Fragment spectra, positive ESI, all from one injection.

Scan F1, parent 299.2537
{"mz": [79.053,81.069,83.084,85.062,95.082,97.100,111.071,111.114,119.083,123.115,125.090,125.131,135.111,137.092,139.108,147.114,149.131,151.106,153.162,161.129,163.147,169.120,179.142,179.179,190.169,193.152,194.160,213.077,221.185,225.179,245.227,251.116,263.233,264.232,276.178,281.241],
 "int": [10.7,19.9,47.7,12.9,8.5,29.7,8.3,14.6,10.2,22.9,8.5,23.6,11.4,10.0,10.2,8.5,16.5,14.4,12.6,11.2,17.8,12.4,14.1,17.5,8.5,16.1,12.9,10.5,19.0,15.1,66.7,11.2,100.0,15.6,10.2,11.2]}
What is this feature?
Precursor loses 2 H2O to 263.233. Observed at 296 s.

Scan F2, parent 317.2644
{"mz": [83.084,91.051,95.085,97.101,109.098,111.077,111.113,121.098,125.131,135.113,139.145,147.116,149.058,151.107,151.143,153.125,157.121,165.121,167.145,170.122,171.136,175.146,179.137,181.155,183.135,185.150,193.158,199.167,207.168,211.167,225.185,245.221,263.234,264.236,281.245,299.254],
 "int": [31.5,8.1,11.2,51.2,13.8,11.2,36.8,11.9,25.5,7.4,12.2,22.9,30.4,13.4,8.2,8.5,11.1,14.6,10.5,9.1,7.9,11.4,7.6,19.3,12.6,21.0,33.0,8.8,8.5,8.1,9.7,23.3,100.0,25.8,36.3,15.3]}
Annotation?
Precursor loses H2O to 299.254, 2 H2O to 281.245, 3 H2O to 263.234. Small ions: 97.101 C7H13+. Observed at 296 s.

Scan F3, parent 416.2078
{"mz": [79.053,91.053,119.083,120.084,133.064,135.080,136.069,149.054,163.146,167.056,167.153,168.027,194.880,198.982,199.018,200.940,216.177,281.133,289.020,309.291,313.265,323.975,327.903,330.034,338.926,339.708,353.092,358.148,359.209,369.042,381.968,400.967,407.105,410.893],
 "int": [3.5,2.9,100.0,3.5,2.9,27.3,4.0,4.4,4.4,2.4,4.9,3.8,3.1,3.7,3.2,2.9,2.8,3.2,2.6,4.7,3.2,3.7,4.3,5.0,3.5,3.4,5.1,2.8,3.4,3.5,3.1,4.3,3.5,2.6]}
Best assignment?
Ion formula probably C23H30NO6+. A better scan would help confirm this. Some main peaks are unassigned, so the spectrum may be mixed. Observed at 304 s.

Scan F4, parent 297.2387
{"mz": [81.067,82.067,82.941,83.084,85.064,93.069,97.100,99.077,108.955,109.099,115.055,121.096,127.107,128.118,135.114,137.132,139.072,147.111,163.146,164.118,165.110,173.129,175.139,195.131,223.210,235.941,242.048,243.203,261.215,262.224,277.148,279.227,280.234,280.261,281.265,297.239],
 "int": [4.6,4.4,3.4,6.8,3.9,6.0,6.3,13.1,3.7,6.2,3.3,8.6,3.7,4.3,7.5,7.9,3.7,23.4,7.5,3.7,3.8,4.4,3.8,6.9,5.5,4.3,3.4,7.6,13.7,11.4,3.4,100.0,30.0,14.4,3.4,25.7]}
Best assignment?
Precursor loses H2O to 279.227. Small ions: 121.096 C4H13N2O2+. Observed at 308 s.

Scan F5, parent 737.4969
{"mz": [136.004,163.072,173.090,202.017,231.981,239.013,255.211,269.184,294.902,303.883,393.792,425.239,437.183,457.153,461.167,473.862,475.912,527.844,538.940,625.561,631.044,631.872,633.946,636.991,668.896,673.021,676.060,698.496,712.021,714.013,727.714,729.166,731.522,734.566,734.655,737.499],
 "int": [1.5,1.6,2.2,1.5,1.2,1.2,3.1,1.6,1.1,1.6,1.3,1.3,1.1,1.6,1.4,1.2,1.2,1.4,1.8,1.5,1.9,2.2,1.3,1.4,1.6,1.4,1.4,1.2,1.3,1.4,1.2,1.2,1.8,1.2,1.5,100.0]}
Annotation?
Ion formula probably C36H74NaO13+. This ion alone may not settle the call. Observed at 323 s.

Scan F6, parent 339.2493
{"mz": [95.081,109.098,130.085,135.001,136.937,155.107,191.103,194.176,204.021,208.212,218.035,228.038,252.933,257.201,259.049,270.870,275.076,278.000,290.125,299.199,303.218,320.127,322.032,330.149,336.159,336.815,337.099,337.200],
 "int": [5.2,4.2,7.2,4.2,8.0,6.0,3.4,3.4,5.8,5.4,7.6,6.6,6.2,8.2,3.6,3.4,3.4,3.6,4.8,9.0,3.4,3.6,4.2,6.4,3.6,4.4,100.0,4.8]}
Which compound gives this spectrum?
Ion formula probably C18H36NaO4+. A better scan would help confirm this. Some main peaks are unassigned, so the spectrum may be mixed. Observed at 328 s.

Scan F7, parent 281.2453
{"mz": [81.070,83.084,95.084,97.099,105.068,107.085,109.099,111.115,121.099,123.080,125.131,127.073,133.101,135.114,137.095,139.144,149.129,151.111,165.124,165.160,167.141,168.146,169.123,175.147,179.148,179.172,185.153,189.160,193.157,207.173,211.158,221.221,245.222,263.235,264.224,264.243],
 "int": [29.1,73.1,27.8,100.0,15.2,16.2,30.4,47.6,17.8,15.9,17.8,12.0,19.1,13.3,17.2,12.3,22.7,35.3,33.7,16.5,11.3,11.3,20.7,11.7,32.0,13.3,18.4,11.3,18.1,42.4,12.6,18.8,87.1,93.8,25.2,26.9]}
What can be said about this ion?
The ion is C18H33O2+. A better scan would help confirm this. Some main peaks are unassigned, so the spectrum may be mixed. Observed at 354 s.

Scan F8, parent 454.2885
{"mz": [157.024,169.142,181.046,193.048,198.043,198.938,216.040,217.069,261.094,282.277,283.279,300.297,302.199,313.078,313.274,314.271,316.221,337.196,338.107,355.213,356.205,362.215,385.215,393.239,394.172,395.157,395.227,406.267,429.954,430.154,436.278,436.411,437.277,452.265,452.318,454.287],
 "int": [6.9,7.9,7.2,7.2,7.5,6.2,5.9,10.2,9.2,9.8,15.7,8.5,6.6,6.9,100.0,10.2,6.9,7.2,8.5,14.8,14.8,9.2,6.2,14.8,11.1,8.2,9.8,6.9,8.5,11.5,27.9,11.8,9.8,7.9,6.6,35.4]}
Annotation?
Precursor loses H2O to 436.278. Formula candidates: C21H41N3NaO6+ (57% of fragment height). Observed at 358 s.

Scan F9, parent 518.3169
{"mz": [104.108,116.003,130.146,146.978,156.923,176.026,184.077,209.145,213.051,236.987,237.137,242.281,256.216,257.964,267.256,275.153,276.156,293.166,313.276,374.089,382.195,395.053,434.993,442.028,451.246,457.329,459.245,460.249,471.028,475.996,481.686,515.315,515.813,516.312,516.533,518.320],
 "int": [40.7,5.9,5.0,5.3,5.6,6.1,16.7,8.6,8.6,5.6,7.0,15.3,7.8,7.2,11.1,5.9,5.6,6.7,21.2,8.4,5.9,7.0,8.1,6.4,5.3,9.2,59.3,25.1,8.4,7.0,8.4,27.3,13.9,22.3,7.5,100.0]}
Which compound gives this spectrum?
Ion formula probably C22H48NO12+. The call may need more than this one scan. Observed at 367 s.

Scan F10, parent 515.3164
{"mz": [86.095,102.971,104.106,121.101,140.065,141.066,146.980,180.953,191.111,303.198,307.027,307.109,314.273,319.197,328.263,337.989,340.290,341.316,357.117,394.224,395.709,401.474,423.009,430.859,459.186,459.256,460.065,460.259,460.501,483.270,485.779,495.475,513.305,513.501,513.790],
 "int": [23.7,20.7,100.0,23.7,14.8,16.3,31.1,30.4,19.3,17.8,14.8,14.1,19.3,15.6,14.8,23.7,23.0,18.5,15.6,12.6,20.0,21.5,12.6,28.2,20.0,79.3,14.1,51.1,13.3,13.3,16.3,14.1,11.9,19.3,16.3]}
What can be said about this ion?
Precursor loses C4H8 to 459.256. Small ions: 104.106 C5H14NO+. Observed at 368 s.

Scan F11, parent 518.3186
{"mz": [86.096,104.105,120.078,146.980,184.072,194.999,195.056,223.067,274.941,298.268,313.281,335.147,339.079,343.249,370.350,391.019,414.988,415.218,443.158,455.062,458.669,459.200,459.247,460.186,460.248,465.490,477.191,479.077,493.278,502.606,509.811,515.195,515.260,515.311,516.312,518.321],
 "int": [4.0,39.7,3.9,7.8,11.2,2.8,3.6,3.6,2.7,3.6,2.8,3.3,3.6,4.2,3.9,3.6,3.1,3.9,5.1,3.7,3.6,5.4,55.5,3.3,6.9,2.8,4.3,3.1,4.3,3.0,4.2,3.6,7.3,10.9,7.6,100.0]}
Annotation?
Tentatively the lipid LPC 16:0 (C24H50NO7P, [M+Na]+). Observed at 369 s.

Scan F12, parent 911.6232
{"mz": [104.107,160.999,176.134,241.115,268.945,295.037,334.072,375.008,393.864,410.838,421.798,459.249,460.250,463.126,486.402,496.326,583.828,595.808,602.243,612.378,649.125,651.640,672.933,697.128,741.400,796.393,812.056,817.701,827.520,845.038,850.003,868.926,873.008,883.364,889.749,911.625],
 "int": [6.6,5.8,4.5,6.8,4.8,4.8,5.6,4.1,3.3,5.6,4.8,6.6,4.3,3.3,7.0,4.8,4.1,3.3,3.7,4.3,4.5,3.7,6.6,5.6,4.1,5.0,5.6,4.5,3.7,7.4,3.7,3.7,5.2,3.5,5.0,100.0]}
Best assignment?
Ion formula probably C45H92NaO16+. This ion alone may not settle the call. Observed at 370 s.

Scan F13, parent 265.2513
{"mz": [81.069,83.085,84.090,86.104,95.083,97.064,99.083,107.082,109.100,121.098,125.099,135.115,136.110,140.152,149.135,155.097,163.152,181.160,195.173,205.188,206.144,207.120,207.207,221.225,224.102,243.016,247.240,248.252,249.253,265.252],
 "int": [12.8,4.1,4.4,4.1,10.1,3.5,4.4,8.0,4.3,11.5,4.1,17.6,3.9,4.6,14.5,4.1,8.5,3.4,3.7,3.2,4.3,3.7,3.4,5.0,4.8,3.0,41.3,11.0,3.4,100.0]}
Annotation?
Ion formula probably C18H33O+. Observed at 379 s.

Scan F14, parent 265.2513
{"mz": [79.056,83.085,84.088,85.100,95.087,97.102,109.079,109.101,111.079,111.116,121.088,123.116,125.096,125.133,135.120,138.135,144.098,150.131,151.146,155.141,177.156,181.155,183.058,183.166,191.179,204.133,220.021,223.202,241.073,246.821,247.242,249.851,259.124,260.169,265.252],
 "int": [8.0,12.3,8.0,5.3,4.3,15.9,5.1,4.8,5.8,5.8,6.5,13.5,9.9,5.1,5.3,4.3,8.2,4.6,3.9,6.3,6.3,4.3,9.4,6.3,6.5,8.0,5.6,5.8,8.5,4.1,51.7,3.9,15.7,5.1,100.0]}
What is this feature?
Probably FA 18:1, C18H34O2, as [M+H-H2O]+. Observed at 380 s.

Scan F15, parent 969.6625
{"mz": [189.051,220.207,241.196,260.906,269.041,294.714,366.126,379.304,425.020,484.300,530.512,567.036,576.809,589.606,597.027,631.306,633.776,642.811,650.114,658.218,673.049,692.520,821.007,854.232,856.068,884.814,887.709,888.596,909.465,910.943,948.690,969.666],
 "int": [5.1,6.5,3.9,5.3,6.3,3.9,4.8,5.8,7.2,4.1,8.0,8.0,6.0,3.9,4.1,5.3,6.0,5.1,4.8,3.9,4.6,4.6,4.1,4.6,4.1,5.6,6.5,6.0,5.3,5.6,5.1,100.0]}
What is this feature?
Ion formula probably C48H98NaO17+. This ion alone may not settle the call. Observed at 386 s.

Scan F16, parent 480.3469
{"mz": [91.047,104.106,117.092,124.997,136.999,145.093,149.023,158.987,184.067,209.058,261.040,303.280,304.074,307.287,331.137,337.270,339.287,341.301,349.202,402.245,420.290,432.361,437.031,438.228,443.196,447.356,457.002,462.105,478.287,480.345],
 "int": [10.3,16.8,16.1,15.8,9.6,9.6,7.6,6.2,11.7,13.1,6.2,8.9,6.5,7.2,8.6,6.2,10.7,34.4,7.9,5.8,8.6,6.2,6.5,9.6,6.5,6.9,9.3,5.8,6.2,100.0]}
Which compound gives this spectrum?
The ion is C24H51NO6P+. A better scan would help confirm this. Observed at 387 s.

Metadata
Organism: Homo sapiens
Mass spectrometer: impact
Preparation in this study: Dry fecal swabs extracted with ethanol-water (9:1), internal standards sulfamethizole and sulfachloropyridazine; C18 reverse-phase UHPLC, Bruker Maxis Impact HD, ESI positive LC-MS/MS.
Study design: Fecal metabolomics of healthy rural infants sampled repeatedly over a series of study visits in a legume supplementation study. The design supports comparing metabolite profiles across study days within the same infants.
Sample metadata: extract: ethanol-water (9:1); time: day 2; method: C18 reverse phase, ESI positive, Maxis Impact HD; material: feces; clinical group: healthy
Title: Malawi Legume Study
